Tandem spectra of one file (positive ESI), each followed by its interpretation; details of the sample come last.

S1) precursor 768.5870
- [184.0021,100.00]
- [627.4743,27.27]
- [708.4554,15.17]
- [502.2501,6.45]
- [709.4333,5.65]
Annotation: Best ion formula, uncertain: C44H83NO7P+. This scan alone may not settle the call. Observed at 1193 s.

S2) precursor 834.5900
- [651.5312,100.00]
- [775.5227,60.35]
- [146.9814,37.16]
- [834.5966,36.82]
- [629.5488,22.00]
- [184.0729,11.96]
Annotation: Best ion formula, uncertain: C46H86NNaO8P+. Observed at 1273 s.

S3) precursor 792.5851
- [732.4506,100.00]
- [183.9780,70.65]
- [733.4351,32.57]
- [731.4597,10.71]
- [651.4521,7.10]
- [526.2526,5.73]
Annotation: Best ion formula, uncertain: C46H83NO7P+. This scan alone may not settle the call. Some main peaks are unassigned, so the spectrum may be mixed. Observed at 1177 s.

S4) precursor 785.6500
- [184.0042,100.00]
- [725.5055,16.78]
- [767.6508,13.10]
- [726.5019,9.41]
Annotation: Best ion formula, uncertain: C45H90N2O6P+. Observed at 1301 s.

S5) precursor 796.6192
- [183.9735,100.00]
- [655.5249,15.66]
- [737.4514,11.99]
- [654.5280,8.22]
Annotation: Best ion formula, uncertain: C46H87NO7P+. This scan alone may not settle the call. Some main peaks are unassigned, so the spectrum may be mixed. Observed at 1256 s.

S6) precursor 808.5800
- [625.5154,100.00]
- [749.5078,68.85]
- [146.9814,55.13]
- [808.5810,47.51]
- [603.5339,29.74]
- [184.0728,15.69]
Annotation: Best ion formula, uncertain: C44H84NNaO8P+. Observed at 1242 s.

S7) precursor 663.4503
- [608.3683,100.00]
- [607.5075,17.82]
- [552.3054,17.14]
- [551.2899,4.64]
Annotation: The ion is C42H64O4P+. This scan alone may not settle the call. Some main peaks are unassigned, so the spectrum may be mixed. Observed at 1253 s.

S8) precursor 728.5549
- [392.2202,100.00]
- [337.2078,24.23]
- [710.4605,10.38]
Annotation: The ion is C41H79NO7P+. This scan alone may not settle the call. Observed at 1308 s.

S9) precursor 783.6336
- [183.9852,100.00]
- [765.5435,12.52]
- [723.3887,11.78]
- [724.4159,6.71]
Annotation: Best ion formula, uncertain: C45H88N2O6P+. This scan alone may not settle the call. Some main peaks are unassigned, so the spectrum may be mixed. Observed at 1224 s.

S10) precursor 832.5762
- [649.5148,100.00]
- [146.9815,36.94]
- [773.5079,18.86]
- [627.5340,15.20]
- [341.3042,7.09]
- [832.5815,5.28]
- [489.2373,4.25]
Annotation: Tentatively the lipid PC 38:4 (C46H84NO8P, [M+Na]+). Observed at 1223 s.

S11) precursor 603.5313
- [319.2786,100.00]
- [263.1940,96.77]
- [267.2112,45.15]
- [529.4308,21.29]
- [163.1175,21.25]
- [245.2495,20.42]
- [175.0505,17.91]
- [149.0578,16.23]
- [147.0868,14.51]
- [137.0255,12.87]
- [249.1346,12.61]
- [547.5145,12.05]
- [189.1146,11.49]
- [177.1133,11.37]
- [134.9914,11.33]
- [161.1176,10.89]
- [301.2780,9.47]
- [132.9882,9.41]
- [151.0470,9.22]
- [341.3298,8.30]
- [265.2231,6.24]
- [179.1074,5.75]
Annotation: The ion is C39H71O4+. This scan alone may not settle the call. Some main peaks are unassigned, so the spectrum may be mixed. Observed at 1257 s.

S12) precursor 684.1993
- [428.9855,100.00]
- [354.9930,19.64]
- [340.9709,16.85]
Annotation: Reads as siloxane background ion. This scan alone may not settle the call. Observed at 1287 s.

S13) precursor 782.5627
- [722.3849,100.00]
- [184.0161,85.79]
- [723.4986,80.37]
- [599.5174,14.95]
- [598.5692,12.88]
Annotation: Best ion formula, uncertain: C42H82NNaO8P+. Observed at 1123 s.

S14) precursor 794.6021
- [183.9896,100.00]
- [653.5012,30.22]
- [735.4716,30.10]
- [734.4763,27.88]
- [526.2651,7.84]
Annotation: Best ion formula, uncertain: C46H85NO7P+. This scan alone may not settle the call. Some main peaks are unassigned, so the spectrum may be mixed. Observed at 1279 s.

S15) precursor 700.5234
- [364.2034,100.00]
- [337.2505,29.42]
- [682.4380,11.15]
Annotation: Probably PE 34:1, C39H76NO8P, as [M+H-H2O]+. This scan alone may not settle the call. Observed at 1209 s.

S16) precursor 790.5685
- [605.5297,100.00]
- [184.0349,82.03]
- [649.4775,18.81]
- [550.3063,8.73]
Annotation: Best ion formula, uncertain: C46H81NO7P+. Observed at 1131 s.

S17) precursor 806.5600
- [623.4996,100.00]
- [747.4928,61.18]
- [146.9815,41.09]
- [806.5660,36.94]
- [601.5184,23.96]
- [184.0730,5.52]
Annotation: Probably PC 36:3, C44H82NO8P, as [M+Na]+. Observed at 1154 s.

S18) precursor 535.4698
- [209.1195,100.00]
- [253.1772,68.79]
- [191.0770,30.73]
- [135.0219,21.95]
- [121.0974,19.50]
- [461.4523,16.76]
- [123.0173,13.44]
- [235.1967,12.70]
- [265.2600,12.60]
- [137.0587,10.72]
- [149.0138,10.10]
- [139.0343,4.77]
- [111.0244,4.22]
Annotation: The ion is C34H63O4+. This scan alone may not settle the call. Some main peaks are unassigned, so the spectrum may be mixed. Observed at 1062 s.

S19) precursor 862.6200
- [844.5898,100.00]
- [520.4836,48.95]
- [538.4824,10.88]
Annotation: Ion C46H88NO13+, likely [M+H]+ of C46H87NO13; structure open. This scan alone may not settle the call. Observed at 1080 s.

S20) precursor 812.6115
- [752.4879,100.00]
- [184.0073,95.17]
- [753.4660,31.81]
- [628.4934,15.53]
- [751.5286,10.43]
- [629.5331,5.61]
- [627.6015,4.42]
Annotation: Best ion formula, uncertain: C46H87NO8P+. Some main peaks are unassigned, so the spectrum may be mixed. Observed at 1302 s.

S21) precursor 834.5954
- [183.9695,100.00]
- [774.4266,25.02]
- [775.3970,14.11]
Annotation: Best ion formula, uncertain: C48H85NO8P+. This scan alone may not settle the call. Some main peaks are unassigned, so the spectrum may be mixed. Observed at 1188 s.

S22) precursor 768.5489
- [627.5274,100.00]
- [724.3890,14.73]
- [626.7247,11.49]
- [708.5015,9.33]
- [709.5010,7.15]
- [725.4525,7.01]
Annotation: Best ion formula, uncertain: C43H79NO8P+. Observed at 1258 s.

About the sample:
Source: Homo sapiens
Mass spectrometer: LTQ Velos ETD
Study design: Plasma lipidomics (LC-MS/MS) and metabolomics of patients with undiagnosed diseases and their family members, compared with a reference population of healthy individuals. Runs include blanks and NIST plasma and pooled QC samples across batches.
Method: LC-MS/MS lipidomics, positive mode
Material: blood plasma
Clinical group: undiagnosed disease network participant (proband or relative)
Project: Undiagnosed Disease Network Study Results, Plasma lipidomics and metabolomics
